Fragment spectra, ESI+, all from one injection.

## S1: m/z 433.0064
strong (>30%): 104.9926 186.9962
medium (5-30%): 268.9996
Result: Reads as salt cluster ion (C10H15O10Na6+). (p = 0.87). Elutes at 167 s.

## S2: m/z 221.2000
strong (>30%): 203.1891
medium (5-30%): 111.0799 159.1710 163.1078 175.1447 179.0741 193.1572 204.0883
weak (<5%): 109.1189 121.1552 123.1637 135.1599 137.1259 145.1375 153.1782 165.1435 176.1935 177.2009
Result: Losses from the precursor: H2O to 203.1891. No confident formula. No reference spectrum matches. Elutes at 122 s.

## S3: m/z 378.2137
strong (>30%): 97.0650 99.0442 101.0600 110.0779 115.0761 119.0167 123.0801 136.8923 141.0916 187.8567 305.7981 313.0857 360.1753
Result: C17H32NO8+; most likely C17H28O8 as [M+NH4]+. No structure assigned. A better scan would help confirm this. (p = 0.70). Elutes at 119 s.
Annotated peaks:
- m/z 97.0650 C6H9O+
- m/z 99.0442 C5H7O2+
- m/z 101.0600 C5H9O2+
- m/z 115.0761 C6H11O2+
- m/z 123.0801 C8H11O+
- m/z 141.0916 C8H13O2+

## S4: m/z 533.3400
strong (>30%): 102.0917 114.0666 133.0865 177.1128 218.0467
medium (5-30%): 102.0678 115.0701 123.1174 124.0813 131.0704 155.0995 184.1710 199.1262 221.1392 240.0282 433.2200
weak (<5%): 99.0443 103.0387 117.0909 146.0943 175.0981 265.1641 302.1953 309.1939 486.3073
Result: Low-mass fragments fit 133.0865 C6H13O3+, 123.1174 C9H15+, 114.0666 C4H8N3O+, 102.0917 C5H12NO+. Often a marker: 133.0865 (polyethylene glycol unit); isomers are possible. No confident formula. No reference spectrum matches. Elutes at 136 s.

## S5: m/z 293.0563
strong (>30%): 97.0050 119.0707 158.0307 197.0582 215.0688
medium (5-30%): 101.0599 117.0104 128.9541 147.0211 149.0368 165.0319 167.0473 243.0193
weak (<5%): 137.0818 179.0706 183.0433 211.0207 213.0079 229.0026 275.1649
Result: Best ion formula, uncertain: C7H19O8P2+. Another ion of the same compound would help confirm this. (p = 0.58). Elutes at 150 s.
Annotated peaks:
- m/z 97.0050 CH6O3P+
- m/z 101.0599 C5H9O2+
- m/z 119.0707 C5H11O3+
- m/z 137.0818 C5H13O4+
- m/z 147.0211 C5H8O3P+
- m/z 149.0368 C5H10O3P+
- m/z 165.0319 C5H10O4P+
- m/z 167.0473 C5H12O4P+
- m/z 197.0582 C6H14O5P+
- m/z 243.0193 C6H13O6P2+

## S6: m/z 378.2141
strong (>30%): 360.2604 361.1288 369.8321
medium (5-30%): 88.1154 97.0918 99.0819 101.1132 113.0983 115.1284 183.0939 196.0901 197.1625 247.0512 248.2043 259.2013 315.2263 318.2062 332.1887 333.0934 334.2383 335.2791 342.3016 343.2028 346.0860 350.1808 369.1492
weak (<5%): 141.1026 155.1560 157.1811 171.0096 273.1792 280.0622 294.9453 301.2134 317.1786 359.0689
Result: Best ion formula, uncertain: C17H32NO8+. A better scan would help confirm this. Much of the strong signal is not assigned to this ion. Elutes at 134 s.

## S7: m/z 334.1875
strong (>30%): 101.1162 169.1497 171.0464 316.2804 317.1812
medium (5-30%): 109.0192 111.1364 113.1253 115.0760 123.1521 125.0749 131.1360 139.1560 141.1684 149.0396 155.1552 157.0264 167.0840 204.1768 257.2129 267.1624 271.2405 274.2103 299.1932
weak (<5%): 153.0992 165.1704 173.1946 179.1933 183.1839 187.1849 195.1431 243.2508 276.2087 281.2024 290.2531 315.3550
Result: Low-mass fragments fit 155.1552 C9H19N2+, 115.0760 C6H11O2+. No confident formula. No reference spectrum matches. Elutes at 127 s.

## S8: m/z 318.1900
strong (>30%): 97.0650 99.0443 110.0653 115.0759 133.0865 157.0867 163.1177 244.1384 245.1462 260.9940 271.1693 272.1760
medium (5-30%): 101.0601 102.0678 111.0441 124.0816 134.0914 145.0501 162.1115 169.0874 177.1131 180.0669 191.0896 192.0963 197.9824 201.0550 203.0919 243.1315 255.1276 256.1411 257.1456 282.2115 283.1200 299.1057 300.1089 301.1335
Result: Low-mass fragments fit 157.0867 C8H13O3+, 133.0865 C6H13O3+, 115.0759 C6H11O2+, 101.0601 C5H9O2+, 99.0443 C5H7O2+, 97.0650 C6H9O+. Often a marker: 133.0865 (polyethylene glycol unit); isomers are possible. No confident formula. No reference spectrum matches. Elutes at 135 s.

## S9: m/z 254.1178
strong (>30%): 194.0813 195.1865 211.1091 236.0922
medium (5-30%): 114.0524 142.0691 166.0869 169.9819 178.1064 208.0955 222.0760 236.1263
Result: Best ion formula, uncertain: C16H16NO2+. A better scan would help confirm this. Elutes at 132 s.

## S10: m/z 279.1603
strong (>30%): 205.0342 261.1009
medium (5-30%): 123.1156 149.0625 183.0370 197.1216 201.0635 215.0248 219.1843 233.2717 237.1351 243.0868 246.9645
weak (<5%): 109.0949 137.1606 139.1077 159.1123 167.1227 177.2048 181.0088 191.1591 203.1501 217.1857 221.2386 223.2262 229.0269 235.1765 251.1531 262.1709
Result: The ion is C16H23O4+. A better scan would help confirm this. Much of the strong signal is not assigned to this ion. Elutes at 130 s.

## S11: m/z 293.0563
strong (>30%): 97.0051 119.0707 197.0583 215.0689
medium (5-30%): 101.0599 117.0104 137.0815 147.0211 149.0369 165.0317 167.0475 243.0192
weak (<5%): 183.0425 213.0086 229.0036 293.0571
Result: Low-mass fragments fit 137.0815 C5H13O4+, 101.0599 C5H9O2+. Candidate ion formulas, none certain: C7H19O8P2+, score 0.14. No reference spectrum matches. Elutes at 138 s.

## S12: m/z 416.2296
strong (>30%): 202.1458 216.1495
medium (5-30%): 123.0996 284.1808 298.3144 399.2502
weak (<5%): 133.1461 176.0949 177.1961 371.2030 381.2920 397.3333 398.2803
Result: The ion is C20H34NO8+. A better scan would help confirm this. Elutes at 145 s.

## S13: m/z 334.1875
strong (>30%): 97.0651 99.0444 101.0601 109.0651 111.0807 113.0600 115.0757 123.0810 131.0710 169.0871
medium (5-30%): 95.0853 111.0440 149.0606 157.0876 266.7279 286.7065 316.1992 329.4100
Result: Best ion formula, uncertain: C15H28NO7+. The call may need more than this one scan. (p = 0.79). Elutes at 126 s.
Annotated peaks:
- m/z 95.0853 C7H11+
- m/z 97.0651 C6H9O+
- m/z 99.0444 C5H7O2+
- m/z 101.0601 C5H9O2+
- m/z 109.0651 C7H9O+
- m/z 111.0440 C6H7O2+
- m/z 111.0807 C7H11O+
- m/z 113.0600 C6H9O2+
- m/z 115.0757 C6H11O2+
- m/z 123.0810 C8H11O+
- m/z 131.0710 C6H11O3+
- m/z 149.0606 C9H9O2+
- m/z 169.0871 C9H13O3+

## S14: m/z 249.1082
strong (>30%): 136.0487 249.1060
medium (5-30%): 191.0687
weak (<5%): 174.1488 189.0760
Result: Best ion formula, uncertain: C8H14N6NaO2+. (p = 0.89). Elutes at 155 s.
Annotated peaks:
- m/z 136.0487 C4H7N3NaO+
- m/z 249.1060 precursor

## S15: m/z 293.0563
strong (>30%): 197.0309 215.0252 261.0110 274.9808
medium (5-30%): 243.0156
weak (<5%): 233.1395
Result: Best ion formula, uncertain: C7H19O8P2+. Another ion of the same compound would help confirm this. Much of the strong signal is not assigned to this ion. Elutes at 150 s.

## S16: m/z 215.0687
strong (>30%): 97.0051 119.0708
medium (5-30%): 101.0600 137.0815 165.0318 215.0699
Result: Best ion formula, uncertain: C6H16O6P+. (p = 0.68). Elutes at 141 s.
Annotated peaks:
- m/z 97.0051 CH6O3P+
- m/z 101.0600 C5H9O2+
- m/z 119.0708 C5H11O3+
- m/z 165.0318 C5H10O4P+
- m/z 215.0699 precursor

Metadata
Species: Homo sapiens
MS platform: LTQ Velos ETD
Material: cerebrospinal fluid
Method: lipidomics LC-MS/MS positive mode
Clinical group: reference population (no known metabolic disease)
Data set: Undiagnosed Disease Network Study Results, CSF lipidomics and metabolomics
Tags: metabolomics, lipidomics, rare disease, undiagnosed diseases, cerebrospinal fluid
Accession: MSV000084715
